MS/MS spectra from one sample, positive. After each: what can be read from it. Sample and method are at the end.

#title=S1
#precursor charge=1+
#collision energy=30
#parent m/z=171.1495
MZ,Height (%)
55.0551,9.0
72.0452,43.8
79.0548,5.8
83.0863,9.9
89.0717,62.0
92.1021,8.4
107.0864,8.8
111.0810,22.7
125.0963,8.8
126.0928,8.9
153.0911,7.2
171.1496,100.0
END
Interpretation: Tentatively 3-Cyclohexyl-1,1-dimethylurea, CN(C)C(=O)NC1CCCCC1 (C9H18N2O, [M+H]+). The spectrum may be mixed. Retention time: 83 s.
Structure candidates for C9H18N2O [M+H]+, most likely first: 3-Cyclohexyl-1,1-dimethylurea, CN(C)C(=O)NC1CCCCC1, p=0.63; not listed, p=0.37
Peaks: 55.0551 C4H7+ (C5H12N2O lost); 72.0452 C3H6NO+ (C6H13N lost); 79.0548 C6H7+ (C3H12N2O lost); 83.0863 C6H11+ (C3H8N2O lost); 89.0717 C3H9N2O+ (C6H10 lost); 107.0864 C8H11+ (CH8N2O lost); 111.0810 C7H11O+ (C2H8N2 lost); 125.0963 C8H13O+ (CH6N2 lost); 126.0928 C7H12NO+ (C2H7N lost); 171.1496 C9H19N2O+ (precursor)

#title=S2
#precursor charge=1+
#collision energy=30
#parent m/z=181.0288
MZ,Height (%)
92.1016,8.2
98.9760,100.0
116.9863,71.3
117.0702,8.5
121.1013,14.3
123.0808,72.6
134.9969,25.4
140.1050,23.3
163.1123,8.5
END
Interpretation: Likely calcium adduct ion: CaC6H9N2O2+. The spectrum may be mixed. Retention time: 82 s.

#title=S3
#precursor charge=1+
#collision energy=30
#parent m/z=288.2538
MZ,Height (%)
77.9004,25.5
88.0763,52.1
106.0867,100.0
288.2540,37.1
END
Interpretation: Likely Lauryl diethanolamide, CCCCCCCCCCCC(=O)N(CCO)CCO or a close isomer (C16H33NO3, [M+H]+). Retention time: 80 s.
Structure candidates for C16H33NO3 [M+H]+, most likely first: Lauryl diethanolamide, CCCCCCCCCCCC(=O)N(CCO)CCO, p=0.77; not listed, p=0.23
Peaks: 88.0763 C4H10NO+; 106.0867 C4H12NO2+ (C12H22O lost); 288.2540 C16H34NO3+ (precursor)

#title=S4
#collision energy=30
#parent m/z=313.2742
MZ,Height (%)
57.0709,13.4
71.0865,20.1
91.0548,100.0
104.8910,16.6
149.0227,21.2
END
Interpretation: The ion is C19H37O3+. This scan alone may not settle the call. The spectrum may be mixed. Retention time: 84 s.
Peaks: 57.0709 C4H9+; 71.0865 C5H11+; 91.0548 C7H7+

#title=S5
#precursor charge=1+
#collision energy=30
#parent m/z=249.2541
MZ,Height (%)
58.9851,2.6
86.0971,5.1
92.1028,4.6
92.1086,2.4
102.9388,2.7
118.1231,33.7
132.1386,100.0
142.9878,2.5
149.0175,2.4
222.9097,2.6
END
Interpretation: Low-mass fragments fit 132.1386 C7H18NO+, 118.1231 C6H16NO+. Retention time: 88 s.

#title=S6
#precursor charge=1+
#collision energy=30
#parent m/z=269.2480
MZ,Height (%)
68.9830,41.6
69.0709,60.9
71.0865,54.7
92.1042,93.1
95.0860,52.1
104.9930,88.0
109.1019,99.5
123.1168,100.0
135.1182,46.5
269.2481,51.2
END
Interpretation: The ion is C17H33O2+. This scan alone may not settle the call. The spectrum may be mixed. Retention time: 82 s.
Structure candidates for C17H32O2 [M+H]+, most likely first: 8Z-Pentadecenyl acetate, CCCCCCC=CCCCCCCCOC(C)=O, p=0.05; 10Z-Pentadecenyl acetate, CCCCC=CCCCCCCCCCOC(C)=O, p=0.05; 12Z-Pentadecenyl acetate, CCC=CCCCCCCCCCCCOC(C)=O, p=0.04; 9Z-Pentadecenyl acetate, CCCCCC=CCCCCCCCCOC(C)=O, p=0.04; not listed, p=0.82
Peaks: 69.0709 C5H9+; 71.0865 C5H11+ (C12H22O2 lost); 95.0860 C7H11+ (C10H22O2 lost); 109.1019 C8H13+ (C9H20O2 lost); 123.1168 C9H15+ (C8H18O2 lost); 135.1182 C10H15+ (C7H18O2 lost); 269.2481 C17H33O2+ (precursor)

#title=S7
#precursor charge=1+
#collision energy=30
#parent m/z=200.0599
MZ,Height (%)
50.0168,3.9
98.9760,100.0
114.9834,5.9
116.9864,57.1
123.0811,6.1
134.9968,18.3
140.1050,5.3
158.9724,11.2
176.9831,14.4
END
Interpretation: Likely calcium adduct ion: CaC7H14NO3+. Retention time: 84 s.

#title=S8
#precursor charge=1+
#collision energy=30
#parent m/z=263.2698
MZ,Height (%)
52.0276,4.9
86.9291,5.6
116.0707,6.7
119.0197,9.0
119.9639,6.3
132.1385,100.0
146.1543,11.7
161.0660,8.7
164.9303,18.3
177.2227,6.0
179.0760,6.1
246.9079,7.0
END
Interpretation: Best ion formula, uncertain: C14H35N2O2+. This scan alone may not settle the call. The spectrum may be mixed. Retention time: 80 s.
Peaks: 132.1385 C7H18NO+ (C7H17NO lost); 146.1543 C8H20NO+ (C6H15NO lost)

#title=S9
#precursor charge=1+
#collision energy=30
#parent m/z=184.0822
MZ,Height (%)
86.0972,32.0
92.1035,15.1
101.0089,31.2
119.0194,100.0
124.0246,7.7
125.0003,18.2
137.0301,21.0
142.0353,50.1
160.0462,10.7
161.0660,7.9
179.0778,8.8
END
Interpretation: Neutral losses: C3H6 to 142.0353. The spectrum may be mixed. Retention time: 84 s.

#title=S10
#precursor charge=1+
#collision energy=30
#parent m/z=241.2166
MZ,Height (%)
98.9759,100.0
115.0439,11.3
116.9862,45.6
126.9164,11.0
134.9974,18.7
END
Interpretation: Best ion formula, uncertain: C15H29O2+. Some main peaks are unassigned, so the spectrum may be mixed. The spectrum may be mixed. Retention time: 84 s.

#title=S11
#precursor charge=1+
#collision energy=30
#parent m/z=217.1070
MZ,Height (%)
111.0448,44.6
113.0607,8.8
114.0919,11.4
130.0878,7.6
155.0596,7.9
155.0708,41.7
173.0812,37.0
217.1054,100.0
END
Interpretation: Low-mass fragments fit 155.0708 C8H11O3+, 114.0919 C6H12NO+, 113.0607 C6H9O2+, 111.0448 C6H7O2+. Retention time: 82 s.

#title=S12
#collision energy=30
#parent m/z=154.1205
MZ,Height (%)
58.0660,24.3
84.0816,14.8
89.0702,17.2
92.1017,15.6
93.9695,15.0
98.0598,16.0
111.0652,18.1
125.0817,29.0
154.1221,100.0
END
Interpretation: Best ion formula, uncertain: C7H17NNaO+. This scan alone may not settle the call. Retention time: 83 s.
Structure candidates for C7H17NO [M+Na]+, most likely first: N,N-diethylpropan-2-amine oxide, CC[N+]([O-])(CC)C(C)C, p=0.18; N,N-diethylpropan-1-amine oxide, CCC[N+]([O-])(CC)CC (in silico), p=0.05; not listed, p=0.77
Peaks: 58.0660 C3H8N+ (C4H9NaO lost); 84.0816 C5H10N+ (C2H7NaO lost); 154.1221 C7H17NNaO+ (precursor)

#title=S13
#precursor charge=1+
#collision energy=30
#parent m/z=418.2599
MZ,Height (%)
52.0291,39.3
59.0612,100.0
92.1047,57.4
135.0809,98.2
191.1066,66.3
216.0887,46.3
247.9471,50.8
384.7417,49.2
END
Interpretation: Best ion formula, uncertain: C24H36NO5+. This scan alone may not settle the call. Some main peaks are unassigned, so the spectrum may be mixed. The spectrum may be mixed. Retention time: 87 s.

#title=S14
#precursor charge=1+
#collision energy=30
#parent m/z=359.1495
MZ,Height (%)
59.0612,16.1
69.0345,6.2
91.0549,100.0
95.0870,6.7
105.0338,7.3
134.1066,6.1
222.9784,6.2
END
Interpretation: Ion C20H23O6+, likely [M+H]+ of C20H22O6; structure open. Retention time: 81 s.
Structure candidates for C20H22O6 [M+H]+, most likely first: OCC(O)C1OC(c2ccccc2)OC2COC(c3ccccc3)OC21, p=0.30; OC1COC(c2ccccc2)OC2COC(c3ccccc3)OC2C1O, p=0.04; OCC1OC(c2ccccc2)OC2C(CO)OC(c3ccccc3)OC12, p=0.03; OCC1OC(c2ccccc2)OC1C1OC(c2ccccc2)OC1CO, p=0.03; OCC1OC(c2ccccc2)OC(C2COC(c3ccccc3)O2)C1O, p=0.03; not listed, p=0.57
Peaks: 69.0345 C4H5O+; 91.0549 C7H7+; 95.0870 C7H11+; 105.0338 C7H5O+

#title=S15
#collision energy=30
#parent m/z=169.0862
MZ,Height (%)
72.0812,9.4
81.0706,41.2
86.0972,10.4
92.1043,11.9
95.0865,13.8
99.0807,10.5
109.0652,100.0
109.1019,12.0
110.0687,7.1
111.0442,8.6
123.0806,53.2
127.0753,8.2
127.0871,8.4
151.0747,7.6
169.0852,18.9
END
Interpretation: Neutral losses: CH2O2 to 123.0806, C2H4O2 to 109.0652. Low-mass fragments fit 127.0871 C6H11N2O+, 109.1019 C8H13+, 109.0652 C7H9O+, 99.0807 C6H11O+, 95.0865 C7H11+, 81.0706 C6H9+. The spectrum may be mixed. Retention time: 84 s.

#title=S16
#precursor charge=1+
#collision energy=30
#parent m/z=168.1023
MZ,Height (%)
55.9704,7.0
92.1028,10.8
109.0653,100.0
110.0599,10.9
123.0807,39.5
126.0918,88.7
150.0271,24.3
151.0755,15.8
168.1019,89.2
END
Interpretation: Ion C9H14NO2+, likely [M+H]+ of C9H13NO2; structure open. Retention time: 80 s.
Structure candidates, most likely first: Azaspirodecanedione, O=C1CC2(CCCC2)CC(=O)N1 as [M+H]+, p=0.48; p-Tolyl acetate, CC(=O)Oc1ccc(C)cc1 as [M+NH4]+, p=0.12; o-Tolyl acetate, CC(=O)Oc1ccccc1C as [M+NH4]+, p=0.04; not listed, p=0.36
Peaks: 109.0653 C7H9O+ (C2H5NO lost); 110.0599 C6H8NO+ (C3H6O lost); 123.0807 C8H11O+ (CH3NO lost); 126.0918 C7H12NO+ (C2H2O lost); 151.0755 C9H11O2+ (NH3 lost); 168.1019 C9H14NO2+ (precursor)

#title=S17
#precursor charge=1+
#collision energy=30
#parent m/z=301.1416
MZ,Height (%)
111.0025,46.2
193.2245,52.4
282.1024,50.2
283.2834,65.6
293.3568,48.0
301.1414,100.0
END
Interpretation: Best ion formula, uncertain: C16H22NaO4+. Some main peaks are unassigned, so the spectrum may be mixed. Retention time: 85 s.

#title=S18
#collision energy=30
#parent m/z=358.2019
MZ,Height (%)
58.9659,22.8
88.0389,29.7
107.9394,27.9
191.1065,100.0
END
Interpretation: Best ion formula, uncertain: C21H28NO4+. Retention time: 81 s.

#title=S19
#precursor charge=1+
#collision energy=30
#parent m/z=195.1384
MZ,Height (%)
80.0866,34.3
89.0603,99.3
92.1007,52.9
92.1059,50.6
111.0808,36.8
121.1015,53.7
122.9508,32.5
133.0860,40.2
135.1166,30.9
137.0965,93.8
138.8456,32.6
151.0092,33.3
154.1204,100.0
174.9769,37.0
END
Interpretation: The ion is C12H19O2+. This scan alone may not settle the call. Some main peaks are unassigned, so the spectrum may be mixed. The spectrum may be mixed. Retention time: 87 s.

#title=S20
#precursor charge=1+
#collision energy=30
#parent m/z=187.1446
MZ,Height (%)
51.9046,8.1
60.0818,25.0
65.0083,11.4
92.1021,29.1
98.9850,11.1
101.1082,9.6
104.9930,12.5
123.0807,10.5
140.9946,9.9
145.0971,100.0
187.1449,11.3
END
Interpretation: Best ion formula, uncertain: C9H19N2O2+. This scan alone may not settle the call. The spectrum may be mixed. Retention time: 83 s.
Peaks: 60.0818 C3H10N+ (C6H9NO2 lost); 101.1082 C5H13N2+ (C4H6O2 lost); 123.0807 C8H11O+ (CH8N2O lost); 145.0971 C6H13N2O2+ (C3H6 lost); 187.1449 C9H19N2O2+ (precursor)

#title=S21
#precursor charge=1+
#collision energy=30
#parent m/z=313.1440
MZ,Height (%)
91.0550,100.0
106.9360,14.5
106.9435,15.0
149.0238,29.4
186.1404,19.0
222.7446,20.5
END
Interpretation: [M+H]+ of C19H20O4; a weak lead is Benzyl butyl phthalate, CCCCOC(=O)c1ccccc1C(=O)OCc1ccccc1 or something close to it. Class: Benzene and substituted derivatives. The spectrum may be mixed. Retention time: 87 s.
Structure candidates for C19H20O4 [M+H]+, most likely first: Benzyl butyl phthalate, CCCCOC(=O)c1ccccc1C(=O)OCc1ccccc1, p=0.64; 4-O-benzyl 1-O-butyl benzene-1,4-dicarboxylate, CCCCOC(=O)c1ccc(C(=O)OCc2ccccc2)cc1, p=0.03; not listed, p=0.33
Peaks: 91.0550 C7H7+; 149.0238 C8H5O3+ (C11H16O lost); 186.1404 C14H18+•

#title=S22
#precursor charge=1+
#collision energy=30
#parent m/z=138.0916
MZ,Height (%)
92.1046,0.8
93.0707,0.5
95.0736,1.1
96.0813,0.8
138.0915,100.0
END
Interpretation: Best ion formula, uncertain: C8H12NO+. Retention time: 80 s.
Peaks: 93.0707 C7H9+ (CH3NO lost); 96.0813 C6H10N+ (C2H2O lost); 138.0915 C8H12NO+ (precursor)

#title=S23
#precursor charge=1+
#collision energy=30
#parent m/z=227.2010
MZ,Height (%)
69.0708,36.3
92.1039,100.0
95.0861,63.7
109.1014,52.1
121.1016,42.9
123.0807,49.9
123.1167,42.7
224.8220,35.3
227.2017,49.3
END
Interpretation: Ion C14H27O2+, likely [M+H]+ of C14H26O2; structure open. The spectrum may be mixed. Retention time: 85 s.
Structure candidates for C14H26O2 [M+H]+, most likely first: 9E-Dodecenyl acetate, CCC=CCCCCCCCCOC(C)=O, p=0.09; not listed, p=0.91
Peaks: 69.0708 C5H9+ (C9H18O2 lost); 95.0861 C7H11+ (C7H16O2 lost); 109.1014 C8H13+ (C6H14O2 lost); 121.1016 C9H13+ (C5H14O2 lost); 123.0807 C8H11O+ (C6H16O lost); 123.1167 C9H15+ (C5H12O2 lost); 227.2017 C14H27O2+ (precursor)

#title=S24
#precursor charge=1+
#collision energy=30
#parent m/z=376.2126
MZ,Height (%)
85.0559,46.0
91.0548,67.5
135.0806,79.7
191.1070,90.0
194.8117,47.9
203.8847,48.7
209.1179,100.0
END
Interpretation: Likely Bisphenol A (2,3-dihydroxypropyl) glycidyl ether, CC(C)(c1ccc(OCC(O)CO)cc1)c1ccc(OCC2CO2)cc1 or a close isomer (C21H26O5, [M+NH4]+). Class: Benzene and substituted derivatives. The spectrum may be mixed. Retention time: 83 s.
Structure candidates for C21H26O5 [M+NH4]+, most likely first: Bisphenol A (2,3-dihydroxypropyl) glycidyl ether, CC(C)(c1ccc(OCC(O)CO)cc1)c1ccc(OCC2CO2)cc1, p=0.30; not listed, p=0.70
Peaks: 91.0548 C7H7+; 135.0806 C9H11O+; 191.1070 C12H15O2+ (C9H15NO3 lost); 209.1179 C12H17O3+ (C9H13NO2 lost)

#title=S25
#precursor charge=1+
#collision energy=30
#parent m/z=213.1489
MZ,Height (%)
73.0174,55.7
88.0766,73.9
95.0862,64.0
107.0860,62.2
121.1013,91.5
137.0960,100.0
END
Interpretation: Best ion formula, uncertain: C12H21O3+. The spectrum may be mixed. Retention time: 84 s.
Structure candidates for C12H20O3 [M+H]+, most likely first: 4-(dimethoxymethyl)-6,6-dimethylbicyclo[3.1.1]heptan-2-one, COC(OC)C1CC(=O)C2CC1C2(C)C, p=0.17; ethyl 4-hydroxy-2,6,6-trimethylcyclohex-2-ene-1-carboxylate, CCOC(=O)C1C(C)=CC(O)CC1(C)C, p=0.11; not listed, p=0.72
Peaks: 95.0862 C7H11+ (C5H10O3 lost); 107.0860 C8H11+ (C4H10O3 lost); 121.1013 C9H13+ (C3H8O3 lost); 137.0960 C9H13O+ (C3H8O2 lost)

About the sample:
Sample origin: Homo sapiens
MS platform: Thermo Q Exactive Orbitrap
Run details: extract: methanol; material: melanoma cells; strain: A375; method: positive ion mode, C18 reversed phase; chromatography: Reversed phase; Phenomenex Kinetex C18 (30 x 2.1mm,1.7 um)
Data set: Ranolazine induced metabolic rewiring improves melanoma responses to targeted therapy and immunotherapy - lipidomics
